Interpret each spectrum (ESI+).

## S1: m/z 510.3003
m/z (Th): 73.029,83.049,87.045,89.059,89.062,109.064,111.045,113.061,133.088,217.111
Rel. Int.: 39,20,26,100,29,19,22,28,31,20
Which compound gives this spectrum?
Reads as multiply charged ion. Another ion of the same compound would help confirm this. The spectrum may be mixed. Observed at 11.9 min. Collision energy 15.

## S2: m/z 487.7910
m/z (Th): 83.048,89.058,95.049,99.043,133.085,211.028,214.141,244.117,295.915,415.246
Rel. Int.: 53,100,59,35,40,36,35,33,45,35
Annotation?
By mass alone: 89.058 C4H9O2+. Possible markers: 89.058 (polyethylene glycol unit). No confident formula. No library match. The spectrum may be mixed. Observed at 11.9 min. Collision energy 15.

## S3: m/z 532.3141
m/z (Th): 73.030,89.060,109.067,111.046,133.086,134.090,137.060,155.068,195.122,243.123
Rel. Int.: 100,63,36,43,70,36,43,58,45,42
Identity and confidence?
Reads as multiply charged ion. Another ion of the same compound would help confirm this. The spectrum may be mixed. Observed at 11.9 min. Collision energy 15.

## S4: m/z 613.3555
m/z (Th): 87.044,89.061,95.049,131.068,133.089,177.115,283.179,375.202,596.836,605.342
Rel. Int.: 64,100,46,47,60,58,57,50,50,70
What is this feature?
Reads as multiply charged ion. Another ion of the same compound would help confirm this. Observed at 12.0 min. Collision energy 15.

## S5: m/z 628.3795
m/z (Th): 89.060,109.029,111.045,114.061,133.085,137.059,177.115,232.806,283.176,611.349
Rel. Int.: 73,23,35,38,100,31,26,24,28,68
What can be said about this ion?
Reads as multiply charged ion. Another ion of the same compound would help confirm this. The spectrum may be mixed. Observed at 12.0 min. Collision energy 15.

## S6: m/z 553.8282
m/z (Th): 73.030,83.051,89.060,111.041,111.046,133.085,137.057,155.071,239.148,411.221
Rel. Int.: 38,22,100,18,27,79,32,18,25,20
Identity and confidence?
By mass alone: 89.060 C4H9O2+, 73.030 C3H5O2+. Possible markers: 89.060 (polyethylene glycol unit). No confident formula. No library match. Observed at 12.0 min. Collision energy 15.

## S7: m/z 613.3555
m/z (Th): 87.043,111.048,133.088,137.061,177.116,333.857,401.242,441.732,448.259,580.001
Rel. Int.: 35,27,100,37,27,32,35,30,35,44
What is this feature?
Reads as multiply charged ion. Another ion of the same compound would help confirm this. Observed at 12.0 min. Collision energy 15.

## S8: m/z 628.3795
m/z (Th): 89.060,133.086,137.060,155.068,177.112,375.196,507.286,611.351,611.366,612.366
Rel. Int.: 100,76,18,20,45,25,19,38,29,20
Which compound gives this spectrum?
Reads as multiply charged ion. Another ion of the same compound would help confirm this. The spectrum may be mixed. Observed at 12.0 min. Collision energy 15.

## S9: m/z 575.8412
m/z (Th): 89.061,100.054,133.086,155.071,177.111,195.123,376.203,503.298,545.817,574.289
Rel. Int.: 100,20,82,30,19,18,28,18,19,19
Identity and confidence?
By mass alone: 89.061 C4H9O2+. Possible markers: 89.061 (polyethylene glycol unit). No confident formula. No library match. Observed at 12.0 min. Collision energy 15.

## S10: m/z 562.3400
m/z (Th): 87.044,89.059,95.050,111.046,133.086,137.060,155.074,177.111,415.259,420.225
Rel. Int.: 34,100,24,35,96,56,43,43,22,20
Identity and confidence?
Reads as multiply charged ion. Another ion of the same compound would help confirm this. Observed at 12.0 min. Collision energy 15.

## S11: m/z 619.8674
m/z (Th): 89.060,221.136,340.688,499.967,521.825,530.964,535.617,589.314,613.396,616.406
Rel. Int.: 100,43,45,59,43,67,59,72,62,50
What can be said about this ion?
By mass alone: 89.060 C4H9O2+. Possible markers: 89.060 (polyethylene glycol unit). No confident formula. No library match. The spectrum may be mixed. Observed at 12.0 min. Collision energy 15.

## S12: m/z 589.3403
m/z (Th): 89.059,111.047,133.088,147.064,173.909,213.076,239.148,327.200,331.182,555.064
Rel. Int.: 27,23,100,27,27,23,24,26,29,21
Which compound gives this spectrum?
By mass alone: 89.059 C4H9O2+. Possible markers: 89.059 (polyethylene glycol unit). No confident formula. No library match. Observed at 12.0 min. Collision energy 15.

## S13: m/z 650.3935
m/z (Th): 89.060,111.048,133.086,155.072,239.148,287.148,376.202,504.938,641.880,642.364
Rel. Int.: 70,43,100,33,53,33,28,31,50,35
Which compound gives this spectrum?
Reads as multiply charged ion. Another ion of the same compound would help confirm this. The spectrum may be mixed. Observed at 12.0 min. Collision energy 15.

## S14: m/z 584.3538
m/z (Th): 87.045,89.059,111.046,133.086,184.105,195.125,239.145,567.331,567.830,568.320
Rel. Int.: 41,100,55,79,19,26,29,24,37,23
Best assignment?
Reads as multiply charged ion. Another ion of the same compound would help confirm this. Observed at 12.0 min. Collision energy 15.

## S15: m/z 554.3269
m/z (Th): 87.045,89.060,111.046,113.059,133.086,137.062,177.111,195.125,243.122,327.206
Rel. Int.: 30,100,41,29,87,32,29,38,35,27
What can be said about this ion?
Reads as multiply charged ion. Another ion of the same compound would help confirm this. The spectrum may be mixed. Observed at 12.1 min. Collision energy 15.

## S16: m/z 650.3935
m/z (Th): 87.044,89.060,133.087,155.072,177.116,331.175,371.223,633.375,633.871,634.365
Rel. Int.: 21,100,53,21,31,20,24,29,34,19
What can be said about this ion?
Reads as multiply charged ion. Another ion of the same compound would help confirm this. The spectrum may be mixed. Observed at 12.1 min. Collision energy 15.

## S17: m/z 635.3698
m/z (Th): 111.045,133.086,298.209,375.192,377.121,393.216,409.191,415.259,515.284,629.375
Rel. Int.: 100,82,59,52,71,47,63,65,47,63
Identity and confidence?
Reads as multiply charged ion. Another ion of the same compound would help confirm this. Observed at 12.1 min. Collision energy 15.

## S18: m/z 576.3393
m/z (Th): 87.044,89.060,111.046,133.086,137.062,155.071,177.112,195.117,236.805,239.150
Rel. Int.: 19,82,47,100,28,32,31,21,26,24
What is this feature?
Reads as multiply charged ion. Another ion of the same compound would help confirm this. The spectrum may be mixed. Observed at 12.1 min. Collision energy 15.

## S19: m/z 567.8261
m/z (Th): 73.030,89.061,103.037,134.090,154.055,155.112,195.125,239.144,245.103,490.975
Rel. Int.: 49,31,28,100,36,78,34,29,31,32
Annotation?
By mass alone: 103.037 C4H7O3+, 89.061 C4H9O2+, 73.030 C3H5O2+. Possible markers: 89.061 (polyethylene glycol unit). No confident formula. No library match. The spectrum may be mixed. Observed at 12.1 min. Collision energy 15.

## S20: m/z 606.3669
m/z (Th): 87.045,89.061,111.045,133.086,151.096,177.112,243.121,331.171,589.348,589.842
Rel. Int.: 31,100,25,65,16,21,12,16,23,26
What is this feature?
Reads as multiply charged ion. Another ion of the same compound would help confirm this. Observed at 12.1 min. Collision energy 15.

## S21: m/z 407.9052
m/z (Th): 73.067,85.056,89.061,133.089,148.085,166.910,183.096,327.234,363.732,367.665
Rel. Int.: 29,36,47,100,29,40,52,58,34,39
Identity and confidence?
Reads as multiply charged ion. Another ion of the same compound would help confirm this. Observed at 12.1 min. Collision energy 15.

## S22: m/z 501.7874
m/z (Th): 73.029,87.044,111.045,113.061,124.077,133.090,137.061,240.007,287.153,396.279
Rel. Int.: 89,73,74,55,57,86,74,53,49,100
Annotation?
By mass alone: 124.077 C7H10NO+, 113.061 C6H9O2+, 87.044 C4H7O2+, 73.029 C3H5O2+. No confident formula. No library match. The spectrum may be mixed. Observed at 12.1 min. Collision energy 15.

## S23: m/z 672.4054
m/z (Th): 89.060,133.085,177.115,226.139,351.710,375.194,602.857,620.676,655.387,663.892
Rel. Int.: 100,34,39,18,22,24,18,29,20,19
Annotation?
Reads as multiply charged ion. Another ion of the same compound would help confirm this. Observed at 12.1 min. Collision energy 15.

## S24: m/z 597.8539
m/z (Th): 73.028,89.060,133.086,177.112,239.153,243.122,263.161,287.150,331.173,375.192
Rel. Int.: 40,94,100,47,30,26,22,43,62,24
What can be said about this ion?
By mass alone: 89.060 C4H9O2+, 73.028 C3H5O2+. Possible markers: 89.060 (polyethylene glycol unit). No confident formula. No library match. The spectrum may be mixed. Observed at 12.1 min. Collision energy 15.

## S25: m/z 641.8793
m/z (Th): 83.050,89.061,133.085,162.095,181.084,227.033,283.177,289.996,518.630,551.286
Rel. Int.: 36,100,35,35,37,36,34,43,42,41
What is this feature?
By mass alone: 89.061 C4H9O2+. Possible markers: 89.061 (polyethylene glycol unit). No confident formula. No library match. The spectrum may be mixed. Observed at 12.1 min. Collision energy 15.

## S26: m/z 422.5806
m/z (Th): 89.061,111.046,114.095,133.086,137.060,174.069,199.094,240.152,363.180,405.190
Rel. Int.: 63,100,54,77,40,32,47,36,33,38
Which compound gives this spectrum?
Reads as multiply charged ion. Another ion of the same compound would help confirm this. Observed at 12.1 min. Collision energy 15.

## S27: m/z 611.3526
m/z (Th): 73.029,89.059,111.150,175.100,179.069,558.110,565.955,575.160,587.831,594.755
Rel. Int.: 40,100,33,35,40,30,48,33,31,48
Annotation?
By mass alone: 89.059 C4H9O2+, 73.029 C3H5O2+. Possible markers: 89.059 (polyethylene glycol unit). No confident formula. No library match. The spectrum may be mixed. Observed at 12.1 min. Collision energy 15.

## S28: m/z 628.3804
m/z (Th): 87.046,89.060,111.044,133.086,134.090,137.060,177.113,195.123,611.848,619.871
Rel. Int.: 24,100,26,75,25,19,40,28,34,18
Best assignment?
Reads as multiply charged ion. Another ion of the same compound would help confirm this. Observed at 12.1 min. Collision energy 15.

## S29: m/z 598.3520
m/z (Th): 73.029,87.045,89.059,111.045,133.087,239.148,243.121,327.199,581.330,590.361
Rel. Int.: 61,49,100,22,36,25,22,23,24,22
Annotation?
Reads as multiply charged ion. Another ion of the same compound would help confirm this. The spectrum may be mixed. Observed at 12.2 min. Collision energy 15.

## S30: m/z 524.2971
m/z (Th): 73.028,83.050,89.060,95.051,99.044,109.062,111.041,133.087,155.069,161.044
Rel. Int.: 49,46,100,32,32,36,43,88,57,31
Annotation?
Reads as multiply charged ion. Another ion of the same compound would help confirm this. The spectrum may be mixed. Observed at 12.2 min. Collision energy 15.

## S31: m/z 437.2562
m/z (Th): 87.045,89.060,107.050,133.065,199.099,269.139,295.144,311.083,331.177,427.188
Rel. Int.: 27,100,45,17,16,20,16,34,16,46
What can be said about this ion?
Reads as multiply charged ion. Another ion of the same compound would help confirm this. The spectrum may be mixed. Observed at 12.2 min. Collision energy 15.

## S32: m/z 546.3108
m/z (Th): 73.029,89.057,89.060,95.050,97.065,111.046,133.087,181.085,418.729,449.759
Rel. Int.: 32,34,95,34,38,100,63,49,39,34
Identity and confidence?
Reads as multiply charged ion. Another ion of the same compound would help confirm this. The spectrum may be mixed. Observed at 12.2 min. Collision energy 15.

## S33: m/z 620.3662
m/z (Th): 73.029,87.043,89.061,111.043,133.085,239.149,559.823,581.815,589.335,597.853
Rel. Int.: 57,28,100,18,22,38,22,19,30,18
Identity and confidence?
Reads as multiply charged ion. Another ion of the same compound would help confirm this. The spectrum may be mixed. Observed at 12.2 min. Collision energy 15.

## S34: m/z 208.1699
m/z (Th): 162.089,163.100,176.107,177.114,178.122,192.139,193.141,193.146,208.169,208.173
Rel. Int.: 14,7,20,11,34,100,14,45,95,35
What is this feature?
Tentative composition C13H22NO+. Observed at 12.2 min. Collision energy 15.
Peak assignments: 208.169: C13H22NO+ (precursor); 192.139: C12H18NO+ (CH4 lost); 178.122: C11H16NO+ (C2H6 lost)
Chance of each structure for C13H21NO [M+H]+: CC(C)(C)c1ccc(O)c(C(C)(C)C)n1 (in silico) 0.13; something else 0.87

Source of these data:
MS platform: Waters SYNAPT G2-S
